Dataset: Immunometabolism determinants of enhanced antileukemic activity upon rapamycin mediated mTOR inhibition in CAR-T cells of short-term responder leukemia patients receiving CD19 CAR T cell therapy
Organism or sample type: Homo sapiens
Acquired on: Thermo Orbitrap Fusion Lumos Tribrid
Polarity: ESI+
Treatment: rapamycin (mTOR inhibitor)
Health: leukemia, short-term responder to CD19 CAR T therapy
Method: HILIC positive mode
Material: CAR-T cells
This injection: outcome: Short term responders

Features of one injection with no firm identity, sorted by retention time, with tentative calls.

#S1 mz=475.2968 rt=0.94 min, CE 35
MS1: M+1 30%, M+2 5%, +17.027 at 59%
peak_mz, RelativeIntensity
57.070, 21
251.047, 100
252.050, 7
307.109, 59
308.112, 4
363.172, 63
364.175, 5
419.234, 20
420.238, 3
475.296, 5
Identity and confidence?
Likely formula C28H43O4P ([M+H]+, ion C28H44O4P+). Likely class: Organic phosphoric acids and derivatives.
Candidates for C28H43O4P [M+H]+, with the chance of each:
bis(2,4-ditert-butylphenyl) hydrogen phosphate, CC(C)(C)c1ccc(OP(=O)(O)Oc2ccc(C(C)(C)C)cc2C(C)(C)C)c(C(C)(C)C)c1 (0.30)
bis(2,6-ditert-butylphenyl) hydrogen phosphate, CC(C)(C)c1cccc(C(C)(C)C)c1OP(=O)(O)Oc1c(C(C)(C)C)cccc1C(C)(C)C (0.07)
CC(C)(C)CC(C)(C)c1ccc(OP(=O)(O)Oc2ccc(C(C)(C)CC(C)(C)C)cc2)cc1 (0.04)
bis(3,5-ditert-butylphenyl) hydrogen phosphate, CC(C)(C)c1cc(OP(=O)(O)Oc2cc(C(C)(C)C)cc(C(C)(C)C)c2)cc(C(C)(C)C)c1 (0.03)
none of these (0.56)
Peak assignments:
475.296 C28H44O4P+ (precursor)
419.234 C24H36O4P+ (loss of C4H8)
363.172 C20H28O4P+ (loss of C8H16)
307.109 C16H20O4P+ (loss of C12H24)
251.047 C12H12O4P+
57.070 C4H9+

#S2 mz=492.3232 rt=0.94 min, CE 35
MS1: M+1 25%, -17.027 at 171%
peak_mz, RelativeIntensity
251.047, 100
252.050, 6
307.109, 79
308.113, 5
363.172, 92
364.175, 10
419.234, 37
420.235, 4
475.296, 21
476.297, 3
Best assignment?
[M+NH4]+ of C28H43O4P; best candidate, uncertain: bis(2,4-ditert-butylphenyl) hydrogen phosphate, CC(C)(C)c1ccc(OP(=O)(O)Oc2ccc(C(C)(C)C)cc2C(C)(C)C)c(C(C)(C)C)c1. Likely class: Organic phosphoric acids and derivatives.
Candidates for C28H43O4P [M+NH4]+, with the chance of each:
bis(2,4-ditert-butylphenyl) hydrogen phosphate, CC(C)(C)c1ccc(OP(=O)(O)Oc2ccc(C(C)(C)C)cc2C(C)(C)C)c(C(C)(C)C)c1 (0.64)
bis(2,6-ditert-butylphenyl) hydrogen phosphate, CC(C)(C)c1cccc(C(C)(C)C)c1OP(=O)(O)Oc1c(C(C)(C)C)cccc1C(C)(C)C (0.04)
bis(3,5-ditert-butylphenyl) hydrogen phosphate, CC(C)(C)c1cc(OP(=O)(O)Oc2cc(C(C)(C)C)cc(C(C)(C)C)c2)cc(C(C)(C)C)c1 (0.03)
none of these (0.29)
Peak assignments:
475.296 C28H44O4P+ (loss of NH3)
419.234 C24H36O4P+ (loss of C4H11N)
363.172 C20H28O4P+ (loss of C8H19N)
307.109 C16H20O4P+ (loss of C12H27N)
251.047 C12H12O4P+

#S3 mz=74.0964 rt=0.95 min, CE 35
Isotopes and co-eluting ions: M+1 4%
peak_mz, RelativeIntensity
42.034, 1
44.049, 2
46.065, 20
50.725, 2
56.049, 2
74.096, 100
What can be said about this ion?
Ion formula C4H12N+; adduct and structure open. Likely class: Organonitrogen compounds. Possibly formed in the source.
Peak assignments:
74.096 C4H12N+ (precursor)
46.065 C2H8N+ (loss of C2H4)
44.049 C2H6N+ (loss of C2H6)

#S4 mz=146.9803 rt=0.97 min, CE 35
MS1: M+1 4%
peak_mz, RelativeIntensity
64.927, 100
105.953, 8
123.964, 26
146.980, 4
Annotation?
Likely inorganic or metal-containing ion.

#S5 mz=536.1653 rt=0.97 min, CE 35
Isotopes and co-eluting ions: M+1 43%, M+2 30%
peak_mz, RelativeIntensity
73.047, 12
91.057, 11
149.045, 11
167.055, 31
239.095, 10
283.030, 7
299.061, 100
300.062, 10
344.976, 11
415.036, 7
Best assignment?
Likely siloxane background ion.

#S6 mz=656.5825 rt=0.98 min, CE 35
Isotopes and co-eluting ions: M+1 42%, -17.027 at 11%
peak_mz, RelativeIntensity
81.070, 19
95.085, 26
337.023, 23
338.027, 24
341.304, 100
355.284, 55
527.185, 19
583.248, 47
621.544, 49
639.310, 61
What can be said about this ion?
Ion formula probably C39H78NO6+.
Peak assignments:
621.544 C39H73O5+ (loss of H2O + NH3)
355.284 C21H39O4+
341.304 C21H41O3+
95.085 C7H11+
81.070 C6H9+

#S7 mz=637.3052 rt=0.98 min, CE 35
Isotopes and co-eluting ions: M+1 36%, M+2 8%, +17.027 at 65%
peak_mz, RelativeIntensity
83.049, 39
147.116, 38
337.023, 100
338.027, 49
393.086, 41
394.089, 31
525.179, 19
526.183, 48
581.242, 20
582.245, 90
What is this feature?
Ion formula probably C33H51O8P2+.
Candidates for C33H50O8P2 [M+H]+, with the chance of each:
CC(C)(C)c1ccc(OP2(=O)OCC3(CO2)COP(=O)(Oc2ccc(C(C)(C)C)cc2C(C)(C)C)OC3)c(C(C)(C)C)c1 (0.21)
CC(C)(C)c1cccc(C(C)(C)C)c1OP1(=O)OCC2(CO1)COP(=O)(Oc1c(C(C)(C)C)cccc1C(C)(C)C)OC2 (in silico) (0.06)
none of these (0.73)
Peak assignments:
581.242 C29H43O8P2+ (loss of C4H8)
525.179 C25H35O8P2+ (loss of C8H16)
393.086 C15H23O8P2+
337.023 C11H15O8P2+
147.116 C11H15+
83.049 C5H7O+

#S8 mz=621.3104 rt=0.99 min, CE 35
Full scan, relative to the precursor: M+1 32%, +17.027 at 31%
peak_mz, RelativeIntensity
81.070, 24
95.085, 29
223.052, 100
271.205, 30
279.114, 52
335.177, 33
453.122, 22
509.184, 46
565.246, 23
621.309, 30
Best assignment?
Likely formula C33H50O7P2 ([M+H]+, ion C33H51O7P2+).
Candidates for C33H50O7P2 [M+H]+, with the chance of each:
CC(C)(C)c1ccc(OP2OCC3(CO2)COP(=O)(Oc2ccc(C(C)(C)C)cc2C(C)(C)C)OC3)c(C(C)(C)C)c1 (0.10)
none of these (0.90)
Peak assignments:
621.309 C33H51O7P2+ (precursor)
565.246 C29H43O7P2+ (loss of C4H8)
509.184 C25H35O7P2+ (loss of C8H16)
453.122 C21H27O7P2+ (loss of C12H24)
335.177 C19H28O3P+
279.114 C15H20O3P+
271.205 C19H27O+
223.052 C11H12O3P+
95.085 C7H11+
81.070 C6H9+

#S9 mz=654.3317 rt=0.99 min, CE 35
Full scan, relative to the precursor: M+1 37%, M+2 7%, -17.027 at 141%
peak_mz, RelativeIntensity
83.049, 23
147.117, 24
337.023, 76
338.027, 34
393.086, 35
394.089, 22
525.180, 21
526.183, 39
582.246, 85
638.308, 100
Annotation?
Likely formula C33H50O8P2 ([M+NH4]+, ion C33H54NO8P2+).

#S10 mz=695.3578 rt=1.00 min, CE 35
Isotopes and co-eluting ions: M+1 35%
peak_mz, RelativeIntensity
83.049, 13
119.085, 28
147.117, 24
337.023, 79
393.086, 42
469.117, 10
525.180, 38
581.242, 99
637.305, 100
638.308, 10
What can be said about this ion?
Ion formula probably C35H57N2O8P2+. Another ion of the same compound would help confirm this.
Peak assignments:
637.305 C33H51O8P2+ (loss of C2H6N2)
581.242 C29H43O8P2+ (loss of C6H14N2)
525.180 C25H35O8P2+ (loss of C10H22N2)
469.117 C21H27O8P2+
393.086 C15H23O8P2+
147.117 C11H15+
119.085 C9H11+
83.049 C5H7O+

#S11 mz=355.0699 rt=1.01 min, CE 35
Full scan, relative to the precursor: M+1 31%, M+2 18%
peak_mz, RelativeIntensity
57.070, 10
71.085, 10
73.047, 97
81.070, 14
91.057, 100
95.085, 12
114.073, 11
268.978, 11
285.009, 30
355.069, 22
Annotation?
Likely siloxane background ion.

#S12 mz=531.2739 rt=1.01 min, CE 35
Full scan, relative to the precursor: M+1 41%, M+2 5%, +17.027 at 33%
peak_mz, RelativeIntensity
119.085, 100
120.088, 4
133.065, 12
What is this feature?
Formula candidates: C33H39O6+ 0.83; C25H43N2O8S+ 0.10. If C33H39O6+: fragments: 133.065 C9H9O+, 119.085 C9H11+.

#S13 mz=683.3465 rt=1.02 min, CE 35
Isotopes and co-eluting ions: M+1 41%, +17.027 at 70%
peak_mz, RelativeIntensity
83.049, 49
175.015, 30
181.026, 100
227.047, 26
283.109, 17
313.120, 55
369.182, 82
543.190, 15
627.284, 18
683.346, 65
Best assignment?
Formula candidates: C29H56NaO16+ 0.12. Precursor loses C4H8 to 627.284. Fragments with one fitting formula: 83.049 C5H7O+.

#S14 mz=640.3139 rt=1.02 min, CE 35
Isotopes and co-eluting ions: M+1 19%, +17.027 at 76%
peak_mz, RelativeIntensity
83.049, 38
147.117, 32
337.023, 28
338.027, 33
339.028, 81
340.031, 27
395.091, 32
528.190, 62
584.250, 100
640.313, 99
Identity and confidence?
Precursor loses C4H8 to 584.250. Fragments with one fitting formula: 147.117 C11H15+, 83.049 C5H7O+.

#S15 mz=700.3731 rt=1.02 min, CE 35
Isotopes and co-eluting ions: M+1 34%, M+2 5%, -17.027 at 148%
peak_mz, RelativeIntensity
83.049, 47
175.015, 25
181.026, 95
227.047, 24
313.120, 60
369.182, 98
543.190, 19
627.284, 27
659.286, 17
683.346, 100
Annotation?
Precursor loses NH3 to 683.346. Fragments with one fitting formula: 83.049 C5H7O+.
